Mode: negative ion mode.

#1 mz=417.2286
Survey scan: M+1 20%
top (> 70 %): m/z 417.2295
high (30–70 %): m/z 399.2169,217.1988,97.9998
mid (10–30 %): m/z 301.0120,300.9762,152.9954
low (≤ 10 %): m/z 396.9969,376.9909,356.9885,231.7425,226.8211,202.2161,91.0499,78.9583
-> No confident formula. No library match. Retention 8.3 min. Collision energy 40.

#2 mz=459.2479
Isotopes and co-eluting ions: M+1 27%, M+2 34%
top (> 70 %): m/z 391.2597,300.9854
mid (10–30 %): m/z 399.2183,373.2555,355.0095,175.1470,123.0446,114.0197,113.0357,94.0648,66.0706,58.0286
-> Ion formula probably C23H36N2NaO6-. This ion alone may not settle the call. Retention 8.2 min. Collision energy 40.

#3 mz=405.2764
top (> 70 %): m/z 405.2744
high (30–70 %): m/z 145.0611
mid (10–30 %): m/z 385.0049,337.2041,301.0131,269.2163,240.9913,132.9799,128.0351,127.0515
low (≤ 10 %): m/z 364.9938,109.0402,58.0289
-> Probably FA 18:3 amide of glutamine, C23H38N2O4, as [M-H]-. (p = 0.74) The spectrum may be mixed. Retention 8.2 min. Collision energy 40.
Peak assignments: 58.0289 = C2H4NO-; 109.0402 = C5H5N2O-; 127.0515 = C5H7N2O2-; 128.0351 = C5H6NO3-; 145.0611 = C5H9N2O3-; 405.2744 = C23H37N2O4- (precursor)

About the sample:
Organism or sample type: Triticum aestivum
Mass spectrometer: Thermo Q Exactive HF-X Orbitrap
Study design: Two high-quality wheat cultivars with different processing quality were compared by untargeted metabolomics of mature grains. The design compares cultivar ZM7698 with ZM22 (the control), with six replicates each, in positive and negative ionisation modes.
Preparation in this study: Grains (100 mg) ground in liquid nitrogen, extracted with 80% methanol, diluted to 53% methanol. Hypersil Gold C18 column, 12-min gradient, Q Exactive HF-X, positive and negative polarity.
Method: negative polarity, C18
Material: grain
Extract: 80% methanol
Strain: Zhoumai 22
Data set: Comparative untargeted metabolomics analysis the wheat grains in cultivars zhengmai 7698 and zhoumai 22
